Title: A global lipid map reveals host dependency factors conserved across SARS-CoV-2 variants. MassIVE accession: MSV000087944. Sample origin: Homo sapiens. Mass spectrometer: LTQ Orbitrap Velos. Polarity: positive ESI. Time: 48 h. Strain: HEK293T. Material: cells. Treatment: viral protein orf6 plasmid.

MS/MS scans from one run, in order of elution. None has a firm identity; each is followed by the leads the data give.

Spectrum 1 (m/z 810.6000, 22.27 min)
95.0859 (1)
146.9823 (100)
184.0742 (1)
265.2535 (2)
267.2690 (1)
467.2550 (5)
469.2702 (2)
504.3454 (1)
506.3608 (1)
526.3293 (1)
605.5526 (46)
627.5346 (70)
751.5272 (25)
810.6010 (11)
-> Ion formula probably C44H86NNaO8P+. This scan alone may not settle the call. Confidence 0.89.
Fragment ions: 810.6010 precursor; 751.5272 C41H77NaO8P+; 627.5346 C39H72NaO4+; 605.5526 C39H73O4+; 467.2550 C23H41NaO6P+; 146.9823 C2H5NaO4P+

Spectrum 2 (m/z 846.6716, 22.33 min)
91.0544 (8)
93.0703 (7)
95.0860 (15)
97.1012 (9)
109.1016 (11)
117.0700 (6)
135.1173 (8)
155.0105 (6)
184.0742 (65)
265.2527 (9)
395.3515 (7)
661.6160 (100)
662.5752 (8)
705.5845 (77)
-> Fragments with one fitting formula: 135.1173 C10H15+, 117.0700 C9H9+, 109.1016 C8H13+, 97.1012 C7H13+, 95.0860 C7H11+, 93.0703 C7H9+, 91.0544 C7H7+.

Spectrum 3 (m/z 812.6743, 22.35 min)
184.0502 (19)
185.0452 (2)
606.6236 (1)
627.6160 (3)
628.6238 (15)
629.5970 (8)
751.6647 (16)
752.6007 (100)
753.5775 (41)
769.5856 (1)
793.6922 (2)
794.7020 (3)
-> Tentatively the lipid SM 42:3;O2 (C47H91N2O6P, [M+H]+). The selected precursor is its M+1 isotope peak. Confidence 0.62.

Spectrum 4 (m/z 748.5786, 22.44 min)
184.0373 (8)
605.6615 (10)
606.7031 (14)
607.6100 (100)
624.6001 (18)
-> Ion formula probably C41H81NO8P+. The selected precursor is its M+2 isotope peak.

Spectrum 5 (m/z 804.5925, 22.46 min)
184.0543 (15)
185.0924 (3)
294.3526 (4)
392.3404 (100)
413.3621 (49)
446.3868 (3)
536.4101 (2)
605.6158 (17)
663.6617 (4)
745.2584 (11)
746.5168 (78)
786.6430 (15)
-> Ion formula C47H83NO7P+; adduct and structure open. This scan alone may not settle the call.

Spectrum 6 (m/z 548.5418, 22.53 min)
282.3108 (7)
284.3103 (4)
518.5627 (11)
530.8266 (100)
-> Ion formula C36H70NO2+; adduct and structure open. This scan alone may not settle the call. Much of the strong signal is not assigned to this ion.

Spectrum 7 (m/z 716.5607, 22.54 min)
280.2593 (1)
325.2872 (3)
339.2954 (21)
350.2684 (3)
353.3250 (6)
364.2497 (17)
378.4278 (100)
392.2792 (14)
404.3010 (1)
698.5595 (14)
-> Ion formula C40H79NO7P+; adduct and structure open. This scan alone may not settle the call. Much of the strong signal is not assigned to this ion.

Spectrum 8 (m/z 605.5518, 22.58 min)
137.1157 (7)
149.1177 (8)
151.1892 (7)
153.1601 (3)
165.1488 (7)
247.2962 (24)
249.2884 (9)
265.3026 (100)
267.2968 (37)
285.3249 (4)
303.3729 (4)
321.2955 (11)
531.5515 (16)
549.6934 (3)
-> Ion formula probably C39H73O4+. This scan alone may not settle the call. Much of the strong signal is not assigned to this ion.

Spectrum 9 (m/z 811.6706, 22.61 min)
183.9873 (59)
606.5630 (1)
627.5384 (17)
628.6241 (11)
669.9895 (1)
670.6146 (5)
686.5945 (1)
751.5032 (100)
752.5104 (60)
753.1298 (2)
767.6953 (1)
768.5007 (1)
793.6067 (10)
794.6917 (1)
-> Ion formula probably C47H92N2O6P+. This scan alone may not settle the call. Much of the strong signal is not assigned to this ion.

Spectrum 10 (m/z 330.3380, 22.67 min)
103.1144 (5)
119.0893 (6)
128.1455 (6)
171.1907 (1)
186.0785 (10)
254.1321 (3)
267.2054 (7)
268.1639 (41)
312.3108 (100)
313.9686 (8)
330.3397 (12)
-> Ion formula probably C20H44NO2+. Much of the strong signal is not assigned to this ion.

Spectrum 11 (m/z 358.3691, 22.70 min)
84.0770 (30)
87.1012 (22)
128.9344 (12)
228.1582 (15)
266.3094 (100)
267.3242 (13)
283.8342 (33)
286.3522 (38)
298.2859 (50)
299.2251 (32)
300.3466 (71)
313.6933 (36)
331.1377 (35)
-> Ion formula probably C22H48NO2+. Much of the strong signal is not assigned to this ion.

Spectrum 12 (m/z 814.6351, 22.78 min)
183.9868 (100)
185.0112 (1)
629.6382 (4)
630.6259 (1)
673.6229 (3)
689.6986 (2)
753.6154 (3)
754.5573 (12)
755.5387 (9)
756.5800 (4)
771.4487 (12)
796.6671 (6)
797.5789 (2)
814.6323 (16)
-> Ion formula C46H89NO8P+; adduct and structure open. This scan alone may not settle the call.

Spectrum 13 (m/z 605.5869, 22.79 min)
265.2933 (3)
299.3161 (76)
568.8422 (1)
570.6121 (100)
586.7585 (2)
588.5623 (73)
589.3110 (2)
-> Reads as inorganic or metal-containing ion. Confidence 0.65.

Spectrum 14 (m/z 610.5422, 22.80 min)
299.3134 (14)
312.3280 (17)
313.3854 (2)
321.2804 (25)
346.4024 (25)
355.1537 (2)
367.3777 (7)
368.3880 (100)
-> Ion formula probably C37H72NO5+. This scan alone may not settle the call.

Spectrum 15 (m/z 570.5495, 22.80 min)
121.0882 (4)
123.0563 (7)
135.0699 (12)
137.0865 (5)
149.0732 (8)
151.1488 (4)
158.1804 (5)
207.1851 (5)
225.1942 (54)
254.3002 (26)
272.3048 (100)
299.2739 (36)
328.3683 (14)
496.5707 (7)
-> Ion formula probably C35H72NO4+. This scan alone may not settle the call. Much of the strong signal is not assigned to this ion.

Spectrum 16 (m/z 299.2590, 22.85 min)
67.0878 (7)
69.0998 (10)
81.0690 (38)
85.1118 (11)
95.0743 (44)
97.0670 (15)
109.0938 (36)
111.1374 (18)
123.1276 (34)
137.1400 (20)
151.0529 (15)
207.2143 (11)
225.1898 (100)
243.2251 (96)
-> Ion formula C18H35O3+; adduct and structure open. This scan alone may not settle the call. Much of the strong signal is not assigned to this ion.

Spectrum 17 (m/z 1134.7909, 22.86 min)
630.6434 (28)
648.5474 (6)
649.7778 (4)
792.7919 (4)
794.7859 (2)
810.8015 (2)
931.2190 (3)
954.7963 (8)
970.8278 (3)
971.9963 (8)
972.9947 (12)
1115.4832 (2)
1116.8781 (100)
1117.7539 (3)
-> Ion formula probably C60H112NO18+. This scan alone may not settle the call.

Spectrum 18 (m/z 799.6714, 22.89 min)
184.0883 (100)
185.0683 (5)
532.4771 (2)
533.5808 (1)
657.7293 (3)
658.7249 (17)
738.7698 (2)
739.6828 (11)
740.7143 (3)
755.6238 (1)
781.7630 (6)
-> Likely the lipid SM 41:2;O2 (C46H91N2O6P, [M+H]+). This scan alone may not settle the call. Confidence 0.81.

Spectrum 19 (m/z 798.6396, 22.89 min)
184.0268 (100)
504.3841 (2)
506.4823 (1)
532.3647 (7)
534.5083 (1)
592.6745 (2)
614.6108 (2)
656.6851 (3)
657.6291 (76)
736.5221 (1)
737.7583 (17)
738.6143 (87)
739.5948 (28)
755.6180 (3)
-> Ion formula probably C46H89NO7P+. This scan alone may not settle the call.

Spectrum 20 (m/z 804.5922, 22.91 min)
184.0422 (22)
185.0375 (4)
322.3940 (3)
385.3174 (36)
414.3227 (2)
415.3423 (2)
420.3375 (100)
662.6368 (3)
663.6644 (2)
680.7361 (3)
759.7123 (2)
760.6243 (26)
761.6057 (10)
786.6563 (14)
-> Ion formula C47H83NO7P+; adduct and structure open. Class: Glycerophospholipids. This scan alone may not settle the call. Confidence 0.97.
Fragment ions: 185.0375 C8H10O3P+

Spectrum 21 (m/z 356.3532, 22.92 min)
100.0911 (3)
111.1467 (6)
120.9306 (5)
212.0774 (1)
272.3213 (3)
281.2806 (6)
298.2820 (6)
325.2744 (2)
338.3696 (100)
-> Ion formula probably C22H46NO2+. Much of the strong signal is not assigned to this ion.

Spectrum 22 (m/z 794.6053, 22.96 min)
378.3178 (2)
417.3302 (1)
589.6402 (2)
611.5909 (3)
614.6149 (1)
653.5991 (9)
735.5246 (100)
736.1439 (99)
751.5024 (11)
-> Ion formula C44H86NNaO7P+; adduct and structure open. This scan alone may not settle the call. Much of the strong signal is not assigned to this ion.

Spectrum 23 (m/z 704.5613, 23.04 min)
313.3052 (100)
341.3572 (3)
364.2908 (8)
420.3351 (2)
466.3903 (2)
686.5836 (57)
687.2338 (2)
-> Ion formula probably C39H79NO7P+. This scan alone may not settle the call. Much of the strong signal is not assigned to this ion.

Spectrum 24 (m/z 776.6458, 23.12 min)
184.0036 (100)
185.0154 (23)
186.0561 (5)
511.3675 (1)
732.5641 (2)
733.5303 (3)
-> Ion formula probably C44H89NO7P+. The selected precursor is its M+2 isotope peak.

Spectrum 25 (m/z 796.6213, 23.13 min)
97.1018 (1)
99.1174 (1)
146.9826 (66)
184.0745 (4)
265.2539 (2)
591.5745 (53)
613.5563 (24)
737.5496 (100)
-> Ion formula probably C44H88NNaO7P+. Class: Glycerophospholipids. Confidence 0.80.
Fragment ions: 737.5496 C41H79NaO7P+; 591.5745 C39H75O3+; 146.9826 C2H5NaO4P+

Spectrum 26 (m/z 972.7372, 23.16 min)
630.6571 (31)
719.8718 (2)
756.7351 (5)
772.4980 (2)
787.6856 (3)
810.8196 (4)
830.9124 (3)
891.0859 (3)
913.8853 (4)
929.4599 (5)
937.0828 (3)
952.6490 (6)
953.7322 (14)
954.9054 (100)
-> Ion formula probably C54H102NO13+. This scan alone may not settle the call. Much of the strong signal is not assigned to this ion.

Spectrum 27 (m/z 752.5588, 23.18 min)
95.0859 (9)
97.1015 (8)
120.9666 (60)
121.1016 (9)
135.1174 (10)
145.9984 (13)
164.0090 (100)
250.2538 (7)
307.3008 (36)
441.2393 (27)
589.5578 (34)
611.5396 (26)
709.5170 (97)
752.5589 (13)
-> Ion C41H80NNaO7P+, likely [M+Na]+ of C41H80NO7P; structure open. Class: Glycerophospholipids. This scan alone may not settle the call. Confidence 0.84.
Fragment ions: 752.5589 precursor; 709.5170 C39H75NaO7P+; 611.5396 C39H72NaO3+; 589.5578 C39H73O3+; 441.2393 C21H39NaO6P+; 307.3008 C21H39O+; 250.2538 C17H32N+; 164.0090 C2H8NNaO4P+; 145.9984 C2H6NNaO3P+; 135.1174 C10H15+; 121.1016 C9H13+; 97.1015 C7H13+; 95.0859 C7H11+

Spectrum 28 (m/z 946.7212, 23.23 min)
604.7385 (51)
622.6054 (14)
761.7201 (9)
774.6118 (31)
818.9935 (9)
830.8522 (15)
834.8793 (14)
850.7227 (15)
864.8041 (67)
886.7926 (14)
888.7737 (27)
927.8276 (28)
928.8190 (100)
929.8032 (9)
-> Ion formula probably C52H100NO13+. This scan alone may not settle the call.

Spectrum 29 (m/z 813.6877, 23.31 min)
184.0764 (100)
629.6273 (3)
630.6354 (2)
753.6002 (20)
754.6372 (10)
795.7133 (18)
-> Likely the lipid SM 42:2;O2 (C47H93N2O6P, [M+H]+). Confidence 0.85.
Fragment ions: 184.0764 C12H10NO+
